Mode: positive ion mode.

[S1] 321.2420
275.201 : 100 "C18H27O2+ loss of C2H6O", 321.243 : 41 "precursor", 133.101 : 30 "C10H13+", 81.070 : 28 "C6H9+", 93.070 : 28 "C7H9+", 121.101 : 27, 95.085 : 26 "C7H11+", 119.086 : 26 "C9H11+", 159.117 : 24 "C12H15+", 257.189 : 23 "C18H25O+ loss of C2H8O2", 91.054 : 23 "C7H7+", 173.132 : 23 "C13H17+", 147.117 : 19 "C11H15+", 145.101 : 19 "C11H13+", 131.085 : 19 "C10H11+", 67.055 : 19 "C5H7+", 107.085 : 18 "C8H11+", 135.117 : 17 "C10H15+", 239.179 : 17 "C18H23+ loss of C2H10O3", 303.231 : 16 "C20H31O2+ loss of H2O", 149.096 : 16 "C10H13O+", 79.054 : 16 "C6H7+", 177.127 : 16 "C12H17O+", 163.112 : 15 "C11H15O+", 105.070 : 13 "C8H9+", 135.081 : 13 "C9H11O+", 157.101 : 12 "C12H13+", 117.070 : 11 "C9H9+", 171.117 : 10 "C13H15+", 149.133 : 10 "C11H17+", 109.101 : 10 "C8H13+", 247.206 : 9 "C17H27O+ loss of C3H6O2", 69.070 : 9 "C5H9+", 229.195 : 9 "C17H25+ loss of C3H8O3", 83.086 : 8 "C6H11+", 161.133 : 8 "C12H17+"
Annotation?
A weak lead: FA 18:4;O ethyl ester, C20H32O3, [M+H]+. Confidence 0.59. Eluted at 8.4 min.

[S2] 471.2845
471.284 : 100 "precursor", 205.024 : 17 "C5H11NaO5P+", 363.286 : 11 "C21H40NaO3+", 148.997 : 8 "C2H7NaO4P+", 69.070 : 7 "C5H9+", 83.086 : 5 "C6H11+", 337.903 : 4, 97.101 : 4 "C7H13+", 121.101 : 3, 165.857 : 3, 459.248 : 3, 191.105 : 3 "C10H16NaO2+", 57.070 : 3 "C4H9+", 199.017 : 3, 94.068 : 3, 55.055 : 2 "C4H7+"
Best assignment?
C23H45NaO6P+; most likely C23H45O6P as [M+Na]+. No structure assigned. A better scan would help confirm this. Confidence 0.77. Eluted at 8.4 min.

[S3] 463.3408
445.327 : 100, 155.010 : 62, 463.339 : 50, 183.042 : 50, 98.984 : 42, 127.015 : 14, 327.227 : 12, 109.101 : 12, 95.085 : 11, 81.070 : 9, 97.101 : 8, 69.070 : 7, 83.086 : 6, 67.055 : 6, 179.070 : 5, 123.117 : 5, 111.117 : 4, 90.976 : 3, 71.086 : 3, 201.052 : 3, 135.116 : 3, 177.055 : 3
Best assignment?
Tentative composition C28H47O5+. A better scan would help confirm this. Some main peaks are unassigned, so the spectrum may be mixed. Eluted at 8.4 min.

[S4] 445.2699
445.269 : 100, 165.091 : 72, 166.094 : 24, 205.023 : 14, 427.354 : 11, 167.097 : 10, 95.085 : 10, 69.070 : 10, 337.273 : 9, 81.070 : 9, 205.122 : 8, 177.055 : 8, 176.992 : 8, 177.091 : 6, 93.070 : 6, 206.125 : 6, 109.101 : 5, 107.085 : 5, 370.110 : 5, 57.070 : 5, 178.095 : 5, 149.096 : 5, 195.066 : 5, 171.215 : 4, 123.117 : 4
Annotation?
Small ions: 165.091 C10H13O2+, 149.096 C10H13O+, 123.117 C9H15+, 109.101 C8H13+, 107.085 C8H11+, 95.085 C7H11+, 93.070 C7H9+, 81.070 C6H9+, 69.070 C5H9+, 57.070 C4H9+. Ranked ion formulas (unconfirmed): C25H37N2O5+ 0.13. Eluted at 8.4 min.

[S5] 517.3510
159.117 : 100 "C12H15+", 201.127 : 80 "C14H17O+", 173.132 : 20 "C13H17+", 299.222 : 17 "C17H31O4+", 183.117 : 12 "C14H15+", 95.085 : 10 "C7H11+", 157.101 : 10 "C12H13+", 57.070 : 9 "C4H9+", 155.085 : 9 "C12H11+", 145.101 : 8 "C11H13+", 117.070 : 8 "C9H9+", 517.347 : 8 "precursor", 131.085 : 6 "C10H11+", 81.070 : 6 "C6H9+", 67.054 : 6 "C5H7+", 69.070 : 5 "C5H9+", 85.101 : 5 "C6H13+", 71.086 : 4, 173.096 : 4, 256.918 : 4, 129.070 : 3, 195.777 : 3, 112.089 : 3
Best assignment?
Tentative composition C31H49O6+. Confidence 0.67. Eluted at 8.5 min.

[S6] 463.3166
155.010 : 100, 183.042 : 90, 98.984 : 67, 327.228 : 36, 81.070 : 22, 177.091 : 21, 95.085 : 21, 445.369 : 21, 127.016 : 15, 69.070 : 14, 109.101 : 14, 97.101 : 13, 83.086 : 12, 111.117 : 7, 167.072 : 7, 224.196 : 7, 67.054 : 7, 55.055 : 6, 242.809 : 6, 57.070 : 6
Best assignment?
Small ions: 111.117 C8H15+, 109.101 C8H13+, 97.101 C7H13+, 95.085 C7H11+, 83.086 C6H11+, 81.070 C6H9+, 69.070 C5H9+, 67.054 C5H7+, 57.070 C4H9+. Eluted at 8.5 min.

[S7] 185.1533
83.086 : 100 "C6H11+", 149.132 : 95 "C11H17+ loss of 2 H2O", 69.070 : 92 "C5H9+", 93.070 : 45 "C7H9+ loss of C4H12O2", 55.055 : 40 "C4H7+", 107.085 : 37 "C8H11+ loss of C3H10O2", 81.070 : 33 "C6H9+", 167.143 : 31 "C11H19O+ loss of H2O", 121.101 : 29, 109.101 : 26 "C8H13+ loss of C3H8O2", 57.070 : 25 "C4H9+", 95.086 : 23 "C7H11+ loss of C4H10O2", 97.065 : 23 "C6H9O+ loss of C5H12O", 111.080 : 22 "C7H11O+ loss of C4H10O", 97.101 : 19 "C7H13+ loss of C4H8O2", 71.086 : 14 "C5H11+", 67.055 : 13 "C5H7+", 71.049 : 10 "C4H7O+", 85.065 : 9 "C5H9O+", 125.096 : 9 "C8H13O+ loss of C3H8O", 125.133 : 7 "C9H17+ loss of C2H4O2", 57.034 : 7 "C3H5O+", 79.055 : 7 "C6H7+", 83.049 : 7 "C5H7O+", 73.065 : 6 "C4H9O+", 101.060 : 5 "C5H9O2+ loss of C6H12", 157.101 : 5, 123.117 : 4 "C9H15+ loss of C2H6O2", 85.101 : 4, 75.090 : 3, 142.127 : 3
What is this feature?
Likely delta-Undecalactone, CCCCCCC1CCCC(=O)O1 or a close isomer (C11H20O2, [M+H]+). Confidence 0.80. Eluted at 8.5 min.
Chance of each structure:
  0.16 delta-Undecalactone, CCCCCCC1CCCC(=O)O1 as [M+H]+
  0.06 11-hydroxyundecanoic acid, O=C(O)CCCCCCCCCCO as [M+H-H2O]+
  0.04 CCCCCCC1(C)CCC(=O)O1 as [M+H]+
  0.74 not listed

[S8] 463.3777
155.010 : 100, 183.042 : 75, 177.091 : 71 "C11H13O2+", 98.984 : 55, 445.368 : 42 "C29H49O3+ loss of H2O", 327.227 : 25, 83.086 : 24 "C6H11+", 95.086 : 23 "C7H11+", 127.015 : 23, 181.024 : 22, 69.070 : 22 "C5H9+", 81.070 : 22 "C6H9+", 139.075 : 21 "C8H11O2+", 57.070 : 21 "C4H9+", 97.101 : 20 "C7H13+", 71.086 : 20 "C5H11+", 137.060 : 18 "C8H9O2+", 403.356 : 18 "C27H47O2+ loss of C2H4O2", 109.101 : 16 "C8H13+", 167.070 : 15 "C9H11O3+", 151.075 : 13 "C9H11O2+", 427.354 : 13, 179.071 : 13 "C10H11O3+", 165.091 : 13 "C10H13O2+", 201.052 : 12, 55.055 : 11 "C4H7+", 123.117 : 10 "C9H15+", 111.117 : 10 "C8H15+", 67.055 : 10 "C5H7+", 399.362 : 9 "C28H47O+ loss of CH2O2 + H2O", 165.055 : 8 "C9H9O3+", 149.096 : 8 "C10H13O+", 417.371 : 8 "C28H49O2+ loss of CH2O2", 107.086 : 7 "C8H11+", 85.101 : 7 "C6H13+", 93.070 : 6 "C7H9+"
Annotation?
C29H51O4+; most likely C29H50O4 as [M+H]+. No structure assigned. A better scan would help confirm this. Confidence 0.79. Eluted at 8.5 min.
Chance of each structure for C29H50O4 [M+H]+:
  0.08 Alpha-Tocospiro A, CC(=O)C1(O)C(C)=C(C)C(=O)C12CCC(C)(CCCC(C)CCCC(C)CCCC(C)C)O2
  0.04 CC1=C(C)C(=O)C2(CCC(C)(O)CCCC(C)CCCC(C)CCCC(C)C)OC2(C)C1=O
  0.04 CC(=O)C12OC(C)(CCCC(C)CCCC(C)CCCC(C)C)CCC1(O)C(=O)C(C)=C2C
  0.03 CC1=C(CCC(C)(O)CCCC(C)CCCC(C)CCCC(C)C)C(=O)C2(C)OC2(C)C1=O
  0.81 not listed

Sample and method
Source given for the study: environmental samples
Acquired on: Q Exactive
Preparation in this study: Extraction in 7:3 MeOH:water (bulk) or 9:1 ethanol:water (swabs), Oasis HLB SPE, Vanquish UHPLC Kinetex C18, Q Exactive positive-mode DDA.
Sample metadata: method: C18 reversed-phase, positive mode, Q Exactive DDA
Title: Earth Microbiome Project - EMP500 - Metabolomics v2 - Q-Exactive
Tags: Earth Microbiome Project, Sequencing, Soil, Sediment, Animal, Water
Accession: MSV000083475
